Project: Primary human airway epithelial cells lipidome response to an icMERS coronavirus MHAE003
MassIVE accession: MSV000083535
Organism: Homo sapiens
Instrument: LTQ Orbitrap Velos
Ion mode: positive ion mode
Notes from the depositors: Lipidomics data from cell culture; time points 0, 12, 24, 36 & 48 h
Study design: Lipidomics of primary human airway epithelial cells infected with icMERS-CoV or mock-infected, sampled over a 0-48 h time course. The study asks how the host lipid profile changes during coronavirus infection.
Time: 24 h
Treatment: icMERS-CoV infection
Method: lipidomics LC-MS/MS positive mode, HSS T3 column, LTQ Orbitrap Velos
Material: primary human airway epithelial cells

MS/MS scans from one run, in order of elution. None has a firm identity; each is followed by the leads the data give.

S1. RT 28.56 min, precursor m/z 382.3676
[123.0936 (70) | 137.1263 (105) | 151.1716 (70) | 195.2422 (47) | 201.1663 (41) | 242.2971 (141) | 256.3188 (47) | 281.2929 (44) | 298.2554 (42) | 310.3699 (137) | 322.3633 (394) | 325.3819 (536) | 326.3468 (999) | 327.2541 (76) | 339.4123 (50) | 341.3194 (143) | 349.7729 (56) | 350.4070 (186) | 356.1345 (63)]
Best ion formula, uncertain: C24H48NO2+. This scan alone may not settle the call.

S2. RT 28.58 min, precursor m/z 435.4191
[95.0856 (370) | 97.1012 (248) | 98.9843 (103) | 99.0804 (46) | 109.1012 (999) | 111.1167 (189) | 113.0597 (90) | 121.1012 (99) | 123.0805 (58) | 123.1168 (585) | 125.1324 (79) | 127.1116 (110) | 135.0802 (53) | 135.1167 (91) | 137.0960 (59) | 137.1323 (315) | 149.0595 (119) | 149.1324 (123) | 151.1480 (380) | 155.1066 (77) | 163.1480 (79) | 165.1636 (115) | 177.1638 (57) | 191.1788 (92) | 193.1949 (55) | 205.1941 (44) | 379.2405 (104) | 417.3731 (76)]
Formula candidates: C29H55O2+ (score 0.63, explains 92%). Under C29H55O2+: main product ions: 205.1941 C15H25+, 193.1949 C14H25+, 191.1788 C14H23+, 177.1638 C13H21+, 165.1636 C12H21+, 163.1480 C12H19+, 155.1066 C9H15O2+, 151.1480 C11H19+, 149.1324 C11H17+, 137.1323 C10H17+, 137.0960 C9H13O+, 135.1167 C10H15+, 135.0802 C9H11O+, 127.1116 C8H15O+, 125.1324 C9H17+, 123.1168 C9H15+, 123.0805 C8H11O+, 121.1012 C9H13+, 113.0597 C6H9O2+, 111.1167 C8H15+, 109.1012 C8H13+, 99.0804 C6H11O+, 97.1012 C7H13+, 95.0856 C7H11+. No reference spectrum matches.

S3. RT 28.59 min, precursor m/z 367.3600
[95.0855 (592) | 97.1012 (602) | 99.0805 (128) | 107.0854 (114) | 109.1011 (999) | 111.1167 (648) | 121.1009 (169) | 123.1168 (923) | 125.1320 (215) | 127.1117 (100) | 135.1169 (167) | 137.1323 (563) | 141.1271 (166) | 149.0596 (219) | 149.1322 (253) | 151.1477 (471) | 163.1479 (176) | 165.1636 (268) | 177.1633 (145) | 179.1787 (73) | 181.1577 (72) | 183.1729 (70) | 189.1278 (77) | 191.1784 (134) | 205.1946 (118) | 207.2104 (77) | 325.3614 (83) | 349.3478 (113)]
Low-mass fragments fit 165.1636 C12H21+, 163.1479 C12H19+, 151.1477 C11H19+, 149.1322 C11H17+, 137.1323 C10H17+, 135.1169 C10H15+, 125.1320 C9H17+, 123.1168 C9H15+, 121.1009 C9H13+, 111.1167 C8H15+, 109.1011 C8H13+, 107.0854 C8H11+, 97.1012 C7H13+, 95.0855 C7H11+. No formula scored well. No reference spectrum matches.

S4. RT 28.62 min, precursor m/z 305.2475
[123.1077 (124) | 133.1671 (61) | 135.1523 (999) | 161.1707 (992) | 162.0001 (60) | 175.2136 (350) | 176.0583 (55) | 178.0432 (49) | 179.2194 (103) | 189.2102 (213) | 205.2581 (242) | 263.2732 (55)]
Ion formula C20H33O2+; adduct and structure open. This scan alone may not settle the call. Much of the strong signal is not assigned to this ion.

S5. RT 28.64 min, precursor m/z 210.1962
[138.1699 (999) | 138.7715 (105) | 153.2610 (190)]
Ion formula C12H24N3+; adduct and structure open. This scan alone may not settle the call. Much of the strong signal is not assigned to this ion.

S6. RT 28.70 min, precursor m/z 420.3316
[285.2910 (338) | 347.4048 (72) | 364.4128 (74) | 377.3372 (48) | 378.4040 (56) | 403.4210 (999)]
Best ion formula, uncertain: C22H46NO6+. This scan alone may not settle the call.

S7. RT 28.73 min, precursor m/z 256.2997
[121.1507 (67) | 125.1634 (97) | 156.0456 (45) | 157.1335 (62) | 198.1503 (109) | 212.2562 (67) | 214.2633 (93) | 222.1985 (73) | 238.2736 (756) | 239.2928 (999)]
Best ion formula, uncertain: C17H38N+. Much of the strong signal is not assigned to this ion.

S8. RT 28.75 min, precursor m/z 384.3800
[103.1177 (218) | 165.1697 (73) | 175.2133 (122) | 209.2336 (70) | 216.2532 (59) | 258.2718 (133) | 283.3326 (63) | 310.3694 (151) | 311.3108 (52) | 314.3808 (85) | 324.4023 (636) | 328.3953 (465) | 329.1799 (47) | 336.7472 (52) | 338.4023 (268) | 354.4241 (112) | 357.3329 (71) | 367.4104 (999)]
Best ion formula, uncertain: C24H50NO2+. This scan alone may not settle the call. Much of the strong signal is not assigned to this ion.

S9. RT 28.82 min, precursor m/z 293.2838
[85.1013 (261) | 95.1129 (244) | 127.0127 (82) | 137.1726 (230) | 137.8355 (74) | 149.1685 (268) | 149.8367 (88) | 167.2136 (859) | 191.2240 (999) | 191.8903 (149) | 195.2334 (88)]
Ion formula C20H37O+; adduct and structure open. This scan alone may not settle the call. Much of the strong signal is not assigned to this ion.

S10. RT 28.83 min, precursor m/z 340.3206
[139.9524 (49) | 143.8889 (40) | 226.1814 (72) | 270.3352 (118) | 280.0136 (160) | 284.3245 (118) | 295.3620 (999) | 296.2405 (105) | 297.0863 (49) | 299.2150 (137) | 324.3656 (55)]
Ion formula C21H42NO2+; adduct and structure open. This scan alone may not settle the call. Much of the strong signal is not assigned to this ion.

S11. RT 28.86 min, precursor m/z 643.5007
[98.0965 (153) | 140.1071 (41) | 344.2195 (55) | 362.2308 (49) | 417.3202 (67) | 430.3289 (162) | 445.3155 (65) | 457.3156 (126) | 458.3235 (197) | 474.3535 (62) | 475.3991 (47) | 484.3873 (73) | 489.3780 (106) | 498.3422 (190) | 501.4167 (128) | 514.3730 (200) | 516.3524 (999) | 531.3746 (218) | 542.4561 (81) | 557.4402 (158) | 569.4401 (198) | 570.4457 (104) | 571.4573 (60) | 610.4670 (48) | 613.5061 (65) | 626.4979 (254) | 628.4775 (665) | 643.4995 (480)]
Reads as inorganic or metal-containing ion. This scan alone may not settle the call. Estimated probability 0.78.

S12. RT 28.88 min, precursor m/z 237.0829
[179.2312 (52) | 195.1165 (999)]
Reads as calcium adduct ion (CaC8H21O3S+). This scan alone may not settle the call. Estimated probability 0.91.

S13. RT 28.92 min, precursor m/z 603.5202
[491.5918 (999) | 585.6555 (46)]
Reads as inorganic or metal-containing ion. This scan alone may not settle the call. Estimated probability 0.78.

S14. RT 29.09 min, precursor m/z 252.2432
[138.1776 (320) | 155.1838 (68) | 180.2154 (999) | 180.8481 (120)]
Ion formula C15H30N3+; adduct and structure open. This scan alone may not settle the call. Much of the strong signal is not assigned to this ion.

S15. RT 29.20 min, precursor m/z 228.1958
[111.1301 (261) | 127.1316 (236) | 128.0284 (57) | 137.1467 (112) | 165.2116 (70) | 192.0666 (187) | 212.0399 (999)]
Ion formula C13H26NO2+; adduct and structure open. Much of the strong signal is not assigned to this ion.
